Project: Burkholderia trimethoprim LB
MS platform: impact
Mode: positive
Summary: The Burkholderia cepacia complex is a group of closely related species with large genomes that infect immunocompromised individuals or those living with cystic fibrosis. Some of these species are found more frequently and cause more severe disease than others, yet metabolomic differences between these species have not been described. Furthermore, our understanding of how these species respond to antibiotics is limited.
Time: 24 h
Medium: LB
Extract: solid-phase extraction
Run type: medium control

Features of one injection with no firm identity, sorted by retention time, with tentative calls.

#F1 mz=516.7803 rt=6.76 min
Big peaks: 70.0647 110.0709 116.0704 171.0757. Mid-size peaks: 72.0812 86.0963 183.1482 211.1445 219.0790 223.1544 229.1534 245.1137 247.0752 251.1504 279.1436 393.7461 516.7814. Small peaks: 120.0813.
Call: Small ions: 171.0757 C7H11N2O3+, 116.0704 C5H10NO2+, 110.0709 C5H8N3+, 86.0963 C5H12N+, 72.0812 C4H10N+, 70.0647 C4H8N+. Often a marker: 110.0709 (histidine immonium), 86.0963 (leucine or isoleucine immonium), 70.0647 (proline immonium); isomers are possible.

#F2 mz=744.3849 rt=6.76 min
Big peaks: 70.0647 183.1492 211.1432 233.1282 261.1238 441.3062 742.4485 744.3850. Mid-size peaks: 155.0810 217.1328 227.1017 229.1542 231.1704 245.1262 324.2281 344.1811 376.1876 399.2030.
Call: Small ions: 155.0810 C7H11N2O2+, 70.0647 C4H8N+. Often a marker: 70.0647 (proline immonium); isomers are possible.

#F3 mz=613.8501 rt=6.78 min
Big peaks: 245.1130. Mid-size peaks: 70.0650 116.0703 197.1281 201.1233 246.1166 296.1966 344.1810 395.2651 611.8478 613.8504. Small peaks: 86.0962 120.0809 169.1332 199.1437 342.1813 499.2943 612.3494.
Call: Small ions: 169.1332 C9H17N2O+, 116.0703 C5H10NO2+, 86.0962 C5H12N+, 70.0650 C4H8N+. Often a marker: 70.0650 (proline immonium); isomers are possible.

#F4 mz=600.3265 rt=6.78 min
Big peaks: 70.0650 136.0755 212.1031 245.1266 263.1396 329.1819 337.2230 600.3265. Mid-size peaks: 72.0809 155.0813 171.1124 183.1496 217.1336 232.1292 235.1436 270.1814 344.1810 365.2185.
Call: Small ions: 171.1124 C8H15N2O2+, 155.0813 C7H11N2O2+, 136.0755 C8H10NO+, 72.0809 C4H10N+, 70.0650 C4H8N+. Often a marker: 136.0755 (tyrosine immonium), 70.0650 (proline immonium); isomers are possible.

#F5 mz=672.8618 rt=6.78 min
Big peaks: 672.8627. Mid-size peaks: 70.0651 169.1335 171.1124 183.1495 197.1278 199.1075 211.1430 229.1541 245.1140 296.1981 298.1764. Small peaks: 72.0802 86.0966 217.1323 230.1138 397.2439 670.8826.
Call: Small ions: 171.1124 C8H15N2O2+, 169.1335 C9H17N2O+, 86.0966 C5H12N+, 72.0802 C4H10N+, 70.0651 C4H8N+. Often a marker: 86.0966 (leucine or isoleucine immonium), 70.0651 (proline immonium); isomers are possible.

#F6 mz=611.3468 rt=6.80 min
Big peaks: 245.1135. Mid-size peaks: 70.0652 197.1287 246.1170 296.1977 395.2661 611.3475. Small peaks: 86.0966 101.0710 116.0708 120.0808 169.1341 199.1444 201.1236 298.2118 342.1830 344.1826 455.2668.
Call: Small ions: 116.0708 C5H10NO2+, 86.0966 C5H12N+, 70.0652 C4H8N+. Often a marker: 70.0652 (proline immonium); isomers are possible.

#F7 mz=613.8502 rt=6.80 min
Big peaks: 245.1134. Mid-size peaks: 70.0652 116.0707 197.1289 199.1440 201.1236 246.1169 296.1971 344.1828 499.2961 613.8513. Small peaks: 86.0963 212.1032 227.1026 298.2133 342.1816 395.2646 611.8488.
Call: Small ions: 116.0707 C5H10NO2+, 86.0963 C5H12N+, 70.0652 C4H8N+. Often a marker: 70.0652 (proline immonium); isomers are possible.

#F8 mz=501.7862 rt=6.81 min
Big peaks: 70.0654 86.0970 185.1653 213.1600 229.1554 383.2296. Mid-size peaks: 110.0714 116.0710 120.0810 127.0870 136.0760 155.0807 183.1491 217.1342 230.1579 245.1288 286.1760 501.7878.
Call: Small ions: 136.0760 C8H10NO+, 116.0710 C5H10NO2+, 70.0654 C4H8N+. Often a marker: 136.0760 (tyrosine immonium), 70.0654 (proline immonium); isomers are possible.

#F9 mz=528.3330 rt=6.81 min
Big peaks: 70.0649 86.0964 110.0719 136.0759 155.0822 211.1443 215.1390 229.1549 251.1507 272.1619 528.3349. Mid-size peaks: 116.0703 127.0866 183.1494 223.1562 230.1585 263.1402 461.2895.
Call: Small ions: 136.0759 C8H10NO+, 127.0866 C6H11N2O+, 116.0703 C5H10NO2+, 86.0964 C5H12N+, 70.0649 C4H8N+. Often a marker: 136.0759 (tyrosine immonium), 86.0964 (leucine or isoleucine immonium), 70.0649 (proline immonium); isomers are possible.

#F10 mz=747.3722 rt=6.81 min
Big peaks: 70.0650 [C4H8N+] 233.1290 261.1245 [C17H15N3+•] 376.1878. Mid-size peaks: 86.0965 [C5H12N+] 116.0710 [C5H10NO2+] 211.1446 229.1545 234.1319 279.1355 632.3090 633.3131 747.3715 [C39H51N6O9+ (precursor)]. Small peaks: 136.0761 [C8H10NO+] 183.1499 215.1400 244.1303 377.1920.
Call: Ion C39H51N6O9+, likely [M+H]+ of C39H50N6O9; structure open. Class: Polypeptides.
Ranked candidates for C39H50N6O9 [M+H]+: CC(C)CC(NC(=O)C(Cc1ccccc1)NC(=O)C1CCC(=O)N1)C(=O)N1CCCC1C(=O)NC(Cc1ccc(O)cc1)C(=O)N1CCCC1C(=O)O (in silico) (0.16); none of these (0.84)

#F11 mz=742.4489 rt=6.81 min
Big peaks: 70.0651 [C4H8N+] 155.0816 [C7H11N2O2+] 183.1494 211.1444 742.4509 [C38H60N7O8+ (precursor)]. Mid-size peaks: 86.0966 [C5H12N+] 120.0806 127.0868 [C6H11N2O+] 217.1329 229.1554 231.1702 [C11H23N2O3+] 233.1286 [C13H17N2O2+] 245.1278 [C14H17N2O2+] 284.1402 [C18H20O3+•] 302.1510 324.2299. Small peaks: 399.2020 441.3077.
Call: [M+H]+ of C38H59N7O8; a weak lead is CCC(C)C(NC(=O)C1CCCN1C(=O)C(Cc1ccccc1)NC(=O)C1CCCN1C(=O)CN)C(=O)NC(CC(C)C)C(=O)NC(C(=O)O)C(C)C or something close to it.
Ranked candidates for C38H59N7O8 [M+H]+: CCC(C)C(NC(=O)C(NC(=O)C1CCCN1C(=O)C(Cc1ccccc1)NC(=O)C1CCCN1C(=O)CN)C(C)CC)C(=O)NC(C(=O)O)C(C)C (0.27); CCC(C)C(NC(=O)C1CCCN1C(=O)C(Cc1ccccc1)NC(=O)C1CCCN1C(=O)CN)C(=O)NC(CC(C)C)C(=O)NC(C(=O)O)C(C)C (0.10); none of these (0.63)

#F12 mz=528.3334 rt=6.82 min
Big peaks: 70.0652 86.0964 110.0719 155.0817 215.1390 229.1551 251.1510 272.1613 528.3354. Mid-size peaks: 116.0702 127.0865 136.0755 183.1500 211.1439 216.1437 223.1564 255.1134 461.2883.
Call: Small ions: 136.0755 C8H10NO+, 127.0865 C6H11N2O+, 116.0702 C5H10NO2+, 86.0964 C5H12N+, 70.0652 C4H8N+. Often a marker: 136.0755 (tyrosine immonium), 86.0964 (leucine or isoleucine immonium), 70.0652 (proline immonium); isomers are possible.

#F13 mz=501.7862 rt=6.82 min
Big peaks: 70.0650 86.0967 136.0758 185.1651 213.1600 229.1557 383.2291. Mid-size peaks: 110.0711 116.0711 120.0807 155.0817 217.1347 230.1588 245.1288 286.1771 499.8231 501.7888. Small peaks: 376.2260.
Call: Small ions: 136.0758 C8H10NO+, 110.0711 C5H8N3+, 86.0967 C5H12N+, 70.0650 C4H8N+. Often a marker: 136.0758 (tyrosine immonium), 110.0711 (histidine immonium), 86.0967 (leucine or isoleucine immonium); isomers are possible.

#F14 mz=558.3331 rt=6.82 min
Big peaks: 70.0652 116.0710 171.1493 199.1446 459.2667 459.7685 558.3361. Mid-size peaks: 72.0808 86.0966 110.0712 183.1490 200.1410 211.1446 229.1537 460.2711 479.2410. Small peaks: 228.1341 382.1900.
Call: Small ions: 171.1493 C9H19N2O+, 116.0710 C5H10NO2+, 86.0966 C5H12N+, 72.0808 C4H10N+, 70.0652 C4H8N+. Often a marker: 86.0966 (leucine or isoleucine immonium), 70.0652 (proline immonium); isomers are possible.

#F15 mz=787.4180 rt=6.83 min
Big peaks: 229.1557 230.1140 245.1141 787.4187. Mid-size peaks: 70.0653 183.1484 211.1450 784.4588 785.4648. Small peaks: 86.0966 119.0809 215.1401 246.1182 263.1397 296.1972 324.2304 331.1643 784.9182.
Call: Small ions: 119.0809 C4H11N2O2+, 86.0966 C5H12N+, 70.0653 C4H8N+. Often a marker: 86.0966 (leucine or isoleucine immonium), 70.0653 (proline immonium); isomers are possible.

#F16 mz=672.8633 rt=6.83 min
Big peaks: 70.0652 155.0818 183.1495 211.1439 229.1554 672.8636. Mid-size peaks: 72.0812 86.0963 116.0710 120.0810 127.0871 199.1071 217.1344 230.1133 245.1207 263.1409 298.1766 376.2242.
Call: Small ions: 116.0710 C5H10NO2+, 86.0963 C5H12N+, 72.0812 C4H10N+, 70.0652 C4H8N+. Often a marker: 86.0963 (leucine or isoleucine immonium), 70.0652 (proline immonium); isomers are possible.

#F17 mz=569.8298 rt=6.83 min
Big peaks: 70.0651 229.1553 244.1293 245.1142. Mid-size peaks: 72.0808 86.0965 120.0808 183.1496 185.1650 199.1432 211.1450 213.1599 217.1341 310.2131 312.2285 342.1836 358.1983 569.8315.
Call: Small ions: 86.0965 C5H12N+, 72.0808 C4H10N+, 70.0651 C4H8N+. Often a marker: 86.0965 (leucine or isoleucine immonium), 70.0651 (proline immonium); isomers are possible.

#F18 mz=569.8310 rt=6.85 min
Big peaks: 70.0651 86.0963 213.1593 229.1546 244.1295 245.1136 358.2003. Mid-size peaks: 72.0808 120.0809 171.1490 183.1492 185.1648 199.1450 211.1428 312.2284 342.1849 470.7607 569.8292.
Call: Small ions: 171.1490 C9H19N2O+, 86.0963 C5H12N+, 72.0808 C4H10N+, 70.0651 C4H8N+. Often a marker: 86.0963 (leucine or isoleucine immonium), 70.0651 (proline immonium); isomers are possible.

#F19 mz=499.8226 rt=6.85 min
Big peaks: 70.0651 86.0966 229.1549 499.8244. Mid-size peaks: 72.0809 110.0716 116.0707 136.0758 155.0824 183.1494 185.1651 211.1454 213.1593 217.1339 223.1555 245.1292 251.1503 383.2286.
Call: Small ions: 136.0758 C8H10NO+, 116.0707 C5H10NO2+, 86.0966 C5H12N+, 72.0809 C4H10N+, 70.0651 C4H8N+. Often a marker: 136.0758 (tyrosine immonium), 86.0966 (leucine or isoleucine immonium), 70.0651 (proline immonium); isomers are possible.

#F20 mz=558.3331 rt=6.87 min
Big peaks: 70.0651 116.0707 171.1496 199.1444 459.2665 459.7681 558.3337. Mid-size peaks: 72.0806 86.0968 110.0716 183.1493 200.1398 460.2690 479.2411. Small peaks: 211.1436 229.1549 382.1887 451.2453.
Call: Small ions: 116.0707 C5H10NO2+, 86.0968 C5H12N+, 72.0806 C4H10N+, 70.0651 C4H8N+. Often a marker: 70.0651 (proline immonium); isomers are possible.

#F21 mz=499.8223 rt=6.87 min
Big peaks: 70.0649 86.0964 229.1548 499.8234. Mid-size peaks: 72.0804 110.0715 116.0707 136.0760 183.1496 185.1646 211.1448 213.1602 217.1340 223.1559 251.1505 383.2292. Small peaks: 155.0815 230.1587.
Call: Small ions: 155.0815 C7H11N2O2+, 136.0760 C8H10NO+, 116.0707 C5H10NO2+, 86.0964 C5H12N+, 72.0804 C4H10N+, 70.0649 C4H8N+. Often a marker: 86.0964 (leucine or isoleucine immonium), 70.0649 (proline immonium); isomers are possible.

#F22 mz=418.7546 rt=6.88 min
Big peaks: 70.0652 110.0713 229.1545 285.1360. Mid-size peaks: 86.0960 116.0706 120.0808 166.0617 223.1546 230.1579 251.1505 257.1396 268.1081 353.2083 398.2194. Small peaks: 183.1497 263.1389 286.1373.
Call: Small ions: 116.0706 C5H10NO2+, 86.0960 C5H12N+, 70.0652 C4H8N+. Often a marker: 70.0652 (proline immonium); isomers are possible.

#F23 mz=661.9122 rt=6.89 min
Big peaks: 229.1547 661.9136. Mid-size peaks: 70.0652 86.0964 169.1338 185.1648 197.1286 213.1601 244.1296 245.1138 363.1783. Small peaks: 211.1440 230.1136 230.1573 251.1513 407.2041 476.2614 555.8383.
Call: Small ions: 169.1338 C9H17N2O+, 86.0964 C5H12N+, 70.0652 C4H8N+. Often a marker: 86.0964 (leucine or isoleucine immonium), 70.0652 (proline immonium); isomers are possible.

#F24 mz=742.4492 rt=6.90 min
Big peaks: 70.0650 [C4H8N+] 155.0816 [C7H11N2O2+] 183.1494 211.1442 742.4509 [C38H60N7O8+ (precursor)]. Mid-size peaks: 86.0961 [C5H12N+] 127.0864 [C6H11N2O+] 217.1330 229.1549 231.1709 233.1287 [C13H17N2O2+] 245.1271 [C14H17N2O2+] 284.1395 [C16H18N3O2+] 324.2277 [C17H30N3O3+] 376.1872 399.2043. Small peaks: 230.1127 [C9H16N3O4+] 441.3090 [C27H41N2O3+].
Call: [M+H]+ of C38H59N7O8; a weak lead is CCC(C)C(NC(=O)C1CCCN1C(=O)C(Cc1ccccc1)NC(=O)C1CCCN1C(=O)CN)C(=O)NC(CC(C)C)C(=O)NC(C(=O)O)C(C)C or something close to it.
Ranked candidates for C38H59N7O8 [M+H]+: CCC(C)C(NC(=O)C(NC(=O)C1CCCN1C(=O)C(Cc1ccccc1)NC(=O)C1CCCN1C(=O)CN)C(C)CC)C(=O)NC(C(=O)O)C(C)C (0.27); CCC(C)C(NC(=O)C1CCCN1C(=O)C(Cc1ccccc1)NC(=O)C1CCCN1C(=O)CN)C(=O)NC(CC(C)C)C(=O)NC(C(=O)O)C(C)C (0.10); none of these (0.63)

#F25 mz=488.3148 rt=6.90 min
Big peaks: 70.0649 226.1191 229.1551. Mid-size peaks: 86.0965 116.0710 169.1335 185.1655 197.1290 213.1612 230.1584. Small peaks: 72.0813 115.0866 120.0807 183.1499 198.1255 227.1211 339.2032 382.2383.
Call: Small ions: 169.1335 C9H17N2O+, 116.0710 C5H10NO2+, 115.0866 C5H11N2O+, 86.0965 C5H12N+, 72.0813 C4H10N+, 70.0649 C4H8N+. Often a marker: 86.0965 (leucine or isoleucine immonium), 70.0649 (proline immonium); isomers are possible.
